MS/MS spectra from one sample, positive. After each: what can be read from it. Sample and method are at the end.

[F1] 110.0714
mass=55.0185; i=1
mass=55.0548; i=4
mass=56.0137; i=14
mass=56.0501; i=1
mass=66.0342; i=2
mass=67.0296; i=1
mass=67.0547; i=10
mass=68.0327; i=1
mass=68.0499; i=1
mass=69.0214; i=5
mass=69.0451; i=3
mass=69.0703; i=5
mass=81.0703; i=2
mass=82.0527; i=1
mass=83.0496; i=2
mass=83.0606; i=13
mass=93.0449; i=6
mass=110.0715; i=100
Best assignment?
C5H8N3+; most likely C5H7N3 as [M+H]+. No structure assigned. RT 8 s.

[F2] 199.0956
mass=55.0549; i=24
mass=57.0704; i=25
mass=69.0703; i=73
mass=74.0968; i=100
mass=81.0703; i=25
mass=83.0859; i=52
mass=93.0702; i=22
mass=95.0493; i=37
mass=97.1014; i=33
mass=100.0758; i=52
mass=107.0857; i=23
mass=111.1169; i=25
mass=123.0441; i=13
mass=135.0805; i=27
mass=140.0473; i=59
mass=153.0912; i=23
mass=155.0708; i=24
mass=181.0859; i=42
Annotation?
C10H15O4+; most likely C10H14O4 as [M+H]+. No structure assigned. (p = 0.92). RT 11 s.
Peak assignments: 55.0549 = C4H7+; 57.0704 = C4H9+; 69.0703 = C5H9+; 81.0703 = C6H9+; 83.0859 = C6H11+; 93.0702 = C7H9+; 95.0493 = C6H7O+; 97.1014 = C7H13+; 107.0857 = C8H11+ (loss of C2H4O4); 111.1169 = C8H15+ (loss of C2O4); 123.0441 = C7H7O2+ (loss of C3H8O2); 135.0805 = C9H11O+ (loss of CH2O2 + H2O); 153.0912 = C9H13O2+ (loss of CH2O2); 155.0708 = C8H11O3+ (loss of C2H4O); 181.0859 = C10H13O3+ (loss of H2O)

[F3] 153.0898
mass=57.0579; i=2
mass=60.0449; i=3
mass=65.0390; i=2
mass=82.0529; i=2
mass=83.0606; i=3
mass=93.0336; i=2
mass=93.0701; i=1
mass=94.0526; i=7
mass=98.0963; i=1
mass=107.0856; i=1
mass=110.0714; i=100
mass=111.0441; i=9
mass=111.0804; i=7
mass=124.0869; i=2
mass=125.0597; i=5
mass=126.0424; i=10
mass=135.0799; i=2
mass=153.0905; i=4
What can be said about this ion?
C9H13O2+; most likely C9H12O2 as [M+H]+. No structure assigned. (p = 0.72). RT 14 s.
Candidates for C9H12O2 [M+H]+, with the chance of each: 3,5-Dimethoxytoluene, COc1cc(C)cc(OC)c1, p=0.18; Trimethylhydroquinone, Cc1cc(O)c(C)c(C)c1O, p=0.07; 4-methyl-2-propylcyclopent-4-ene-1,3-dione, CCCC1C(=O)C=C(C)C1=O, p=0.07; 1-(5-methoxycyclohexa-1,4-dien-1-yl)ethanone, COC1=CCC=C(C(C)=O)C1, p=0.05; not listed, p=0.63
Peak assignments: 111.0441 = C6H7O2+ (loss of C3H6); 111.0804 = C7H11O+ (loss of C2H2O); 125.0597 = C7H9O2+ (loss of C2H4); 153.0905 = C9H13O2+ (precursor)

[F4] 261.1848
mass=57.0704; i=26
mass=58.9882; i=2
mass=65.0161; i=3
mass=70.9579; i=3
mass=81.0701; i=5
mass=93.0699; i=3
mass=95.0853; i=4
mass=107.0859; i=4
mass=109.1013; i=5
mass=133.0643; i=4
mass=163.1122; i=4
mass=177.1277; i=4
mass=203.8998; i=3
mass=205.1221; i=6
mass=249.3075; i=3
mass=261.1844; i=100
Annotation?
Best ion formula, uncertain: C17H25O2+. (p = 0.64). RT 16 s.
Peak assignments: 57.0704 = C4H9+; 81.0701 = C6H9+; 93.0699 = C7H9+; 95.0853 = C7H11+; 107.0859 = C8H11+; 109.1013 = C8H13+; 133.0643 = C9H9O+; 163.1122 = C11H15O+ (loss of C6H10O); 177.1277 = C12H17O+ (loss of C5H8O); 205.1221 = C13H17O2+ (loss of C4H8); 261.1844 = C17H25O2+ (precursor)

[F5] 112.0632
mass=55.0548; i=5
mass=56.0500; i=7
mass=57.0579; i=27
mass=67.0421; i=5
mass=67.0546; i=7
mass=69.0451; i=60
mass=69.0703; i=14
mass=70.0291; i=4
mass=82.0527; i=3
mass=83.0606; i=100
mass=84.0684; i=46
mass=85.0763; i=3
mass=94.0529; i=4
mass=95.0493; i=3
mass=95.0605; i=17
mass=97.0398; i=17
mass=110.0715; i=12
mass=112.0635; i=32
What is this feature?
Precursor loses CO to 84.0684. By mass alone: 97.0398 C4H5N2O+, 83.0606 C4H7N2+, 69.0451 C3H5N2+, 67.0546 C5H7+, 56.0500 C3H6N+, 55.0548 C4H7+. RT 18 s.

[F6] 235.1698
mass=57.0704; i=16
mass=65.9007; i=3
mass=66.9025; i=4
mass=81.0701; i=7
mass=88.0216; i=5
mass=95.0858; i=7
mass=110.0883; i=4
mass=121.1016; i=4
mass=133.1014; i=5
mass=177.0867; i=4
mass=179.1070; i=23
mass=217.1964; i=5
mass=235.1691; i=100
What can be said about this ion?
[M+H]+ of C15H22O2; probably 3,5-Ditert-butyl-4-hydroxybenzaldehyde, CC(C)(C)c1cc(C=O)cc(C(C)(C)C)c1O or a near isomer. (p = 0.78). RT 21 s.
Candidates for C15H22O2 [M+H]+, with the chance of each: 3,5-Ditert-butyl-4-hydroxybenzaldehyde, CC(C)(C)c1cc(C=O)cc(C(C)(C)C)c1O, p=0.48; 3,5-Di-tert-butylsalicylaldehyde, CC(C)(C)c1cc(C=O)c(O)c(C(C)(C)C)c1, p=0.09; not listed, p=0.43
Peak assignments: 57.0704 = C4H9+; 81.0701 = C6H9+; 95.0858 = C7H11+; 121.1016 = C9H13+; 133.1014 = C10H13+; 179.1070 = C11H15O2+ (loss of C4H8); 235.1691 = C15H23O2+ (precursor)

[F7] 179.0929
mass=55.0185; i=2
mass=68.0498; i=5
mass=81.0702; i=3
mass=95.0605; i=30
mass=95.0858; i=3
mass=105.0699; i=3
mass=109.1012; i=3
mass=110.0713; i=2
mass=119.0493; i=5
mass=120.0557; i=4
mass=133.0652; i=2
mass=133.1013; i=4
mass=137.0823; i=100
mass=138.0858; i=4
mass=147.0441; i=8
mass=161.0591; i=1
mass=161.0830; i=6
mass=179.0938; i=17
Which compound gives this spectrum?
C8H11N4O+; most likely C8H10N4O as [M+H]+. No structure assigned. (p = 0.89). RT 25 s.
Peak assignments: 68.0498 = C4H6N+; 95.0605 = C5H7N2+ (loss of C3H4N2O); 120.0557 = C6H6N3+ (loss of C2H5NO); 137.0823 = C6H9N4+ (loss of C2H2O); 161.0830 = C8H9N4+ (loss of H2O); 179.0938 = C8H11N4O+ (precursor)

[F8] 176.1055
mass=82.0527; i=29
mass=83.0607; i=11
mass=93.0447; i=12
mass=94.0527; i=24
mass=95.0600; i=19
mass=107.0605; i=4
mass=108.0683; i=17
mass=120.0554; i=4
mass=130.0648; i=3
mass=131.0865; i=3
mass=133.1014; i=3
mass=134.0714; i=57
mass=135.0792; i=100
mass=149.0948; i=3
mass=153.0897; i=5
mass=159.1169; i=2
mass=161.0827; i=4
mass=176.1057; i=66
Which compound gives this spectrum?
Best ion formula, uncertain: C9H15NNaO+. Another ion of the same compound would help confirm this. (p = 0.83). RT 25 s.

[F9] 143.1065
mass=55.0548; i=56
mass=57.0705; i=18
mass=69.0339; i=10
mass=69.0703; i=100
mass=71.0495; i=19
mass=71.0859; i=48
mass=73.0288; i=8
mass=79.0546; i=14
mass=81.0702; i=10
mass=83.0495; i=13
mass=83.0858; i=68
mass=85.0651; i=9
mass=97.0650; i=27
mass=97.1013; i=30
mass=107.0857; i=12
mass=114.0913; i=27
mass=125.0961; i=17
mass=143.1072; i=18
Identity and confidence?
C8H15O2+; most likely C8H14O2 as [M+H]+. No structure assigned. (p = 0.81). RT 26 s.
Candidates for C8H14O2 [M+H]+, with the chance of each: CCCC1CCCC(=O)O1, p=0.10; not listed, p=0.90
Peak assignments: 55.0548 = C4H7+ (loss of C4H8O2); 57.0705 = C4H9+ (loss of C4H6O2); 69.0339 = C4H5O+ (loss of C4H10O); 69.0703 = C5H9+ (loss of C3H6O2); 71.0495 = C4H7O+ (loss of C4H8O); 71.0859 = C5H11+ (loss of C3H4O2); 73.0288 = C3H5O2+ (loss of C5H10); 79.0546 = C6H7+ (loss of C2H8O2); 81.0702 = C6H9+ (loss of C2H6O2); 83.0495 = C5H7O+ (loss of C3H8O); 83.0858 = C6H11+ (loss of C2H4O2); 85.0651 = C5H9O+ (loss of C3H6O); 97.0650 = C6H9O+ (loss of C2H6O); 97.1013 = C7H13+ (loss of CH2O2); 107.0857 = C8H11+ (loss of 2 H2O); 125.0961 = C8H13O+ (loss of H2O); 143.1072 = C8H15O2+ (precursor)

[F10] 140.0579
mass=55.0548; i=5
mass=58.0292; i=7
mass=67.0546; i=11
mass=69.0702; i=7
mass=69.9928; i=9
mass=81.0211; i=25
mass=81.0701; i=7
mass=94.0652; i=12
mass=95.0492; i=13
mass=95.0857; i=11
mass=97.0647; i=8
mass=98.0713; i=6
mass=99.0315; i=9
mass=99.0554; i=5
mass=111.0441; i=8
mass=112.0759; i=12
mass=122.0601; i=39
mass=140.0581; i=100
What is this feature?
By mass alone: 67.0546 C5H7+. RT 27 s.

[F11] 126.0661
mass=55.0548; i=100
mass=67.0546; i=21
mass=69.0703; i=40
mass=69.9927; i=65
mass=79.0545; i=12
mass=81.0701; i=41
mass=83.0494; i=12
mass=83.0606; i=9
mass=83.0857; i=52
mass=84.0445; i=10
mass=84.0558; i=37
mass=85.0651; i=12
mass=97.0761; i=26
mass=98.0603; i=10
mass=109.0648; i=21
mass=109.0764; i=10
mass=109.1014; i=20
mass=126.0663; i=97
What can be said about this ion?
The ion is C5H8N3O+. A better scan would help confirm this. RT 30 s.

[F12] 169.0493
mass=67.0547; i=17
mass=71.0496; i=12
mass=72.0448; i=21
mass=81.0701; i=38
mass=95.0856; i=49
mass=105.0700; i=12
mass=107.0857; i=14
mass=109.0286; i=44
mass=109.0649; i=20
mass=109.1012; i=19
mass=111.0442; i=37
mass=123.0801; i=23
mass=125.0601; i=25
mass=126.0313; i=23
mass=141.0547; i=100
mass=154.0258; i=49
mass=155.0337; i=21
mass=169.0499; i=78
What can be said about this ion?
C8H9O4+; most likely C8H8O4 as [M+H]+. No structure assigned. (p = 0.80). RT 31 s.
Candidates for C8H8O4 [M+H]+, with the chance of each: 2,6-Dimethoxyquinone, COC1=CC(=O)C=C(OC)C1=O, p=0.22; 4,5-dimethoxycyclohexa-3,5-diene-1,2-dione, COC1=CC(=O)C(=O)C=C1OC, p=0.20; 2,5-Dimethoxy-1,4-benzoquinone, COC1=CC(=O)C(OC)=CC1=O, p=0.11; 2,3-Dimethoxy-1,4-benzoquinone, COC1=C(OC)C(=O)C=CC1=O, p=0.06; 3,5-dimethoxycyclohexa-3,5-diene-1,2-dione, COC1=CC(=O)C(=O)C(OC)=C1, p=0.04; not listed, p=0.37
Peak assignments: 67.0547 = C5H7+; 71.0496 = C4H7O+ (loss of C4H2O3); 81.0701 = C6H9+ (loss of C2O4); 109.0286 = C6H5O2+ (loss of C2H4O2); 111.0442 = C6H7O2+ (loss of C2H2O2); 125.0601 = C7H9O2+ (loss of CO2); 141.0547 = C7H9O3+ (loss of CO); 155.0337 = C7H7O4+ (loss of CH2); 169.0499 = C8H9O4+ (precursor)

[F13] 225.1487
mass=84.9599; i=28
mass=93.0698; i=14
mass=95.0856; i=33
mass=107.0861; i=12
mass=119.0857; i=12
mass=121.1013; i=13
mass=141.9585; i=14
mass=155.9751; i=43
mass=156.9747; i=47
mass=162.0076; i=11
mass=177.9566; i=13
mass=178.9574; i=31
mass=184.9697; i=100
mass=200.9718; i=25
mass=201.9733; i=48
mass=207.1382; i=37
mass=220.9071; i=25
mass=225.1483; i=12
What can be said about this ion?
C13H21O3+; most likely C13H20O3 as [M+H]+. No structure assigned. Some main peaks are unassigned, so the spectrum may be mixed. RT 33 s.

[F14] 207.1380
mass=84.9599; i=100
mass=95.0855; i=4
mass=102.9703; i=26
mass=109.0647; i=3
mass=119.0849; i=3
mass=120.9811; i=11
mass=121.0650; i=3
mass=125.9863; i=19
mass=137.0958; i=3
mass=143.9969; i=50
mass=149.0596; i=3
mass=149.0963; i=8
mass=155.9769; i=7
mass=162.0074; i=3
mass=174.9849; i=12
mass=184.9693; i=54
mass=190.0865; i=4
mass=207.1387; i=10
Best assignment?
The ion is C13H19O2+. A better scan would help confirm this. Some main peaks are unassigned, so the spectrum may be mixed. RT 34 s.

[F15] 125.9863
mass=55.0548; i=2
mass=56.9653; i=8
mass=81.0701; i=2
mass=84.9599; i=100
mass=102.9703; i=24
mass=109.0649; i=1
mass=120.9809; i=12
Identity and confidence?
Reads as calcium adduct ion (CaC3H4NO2+). (p = 0.65). RT 35 s.

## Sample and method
Species: Homo sapiens
Instrument: Q Exactive
Study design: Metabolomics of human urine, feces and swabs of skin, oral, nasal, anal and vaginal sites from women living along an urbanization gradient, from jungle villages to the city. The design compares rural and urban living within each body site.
Sample: run type: standard; method: C18 positive ESI, Q Exactive; material: standard mix of compounds
Dataset: Amerindians UrbanizationGradient
Tags: feces, urine, skin, urban
Accession: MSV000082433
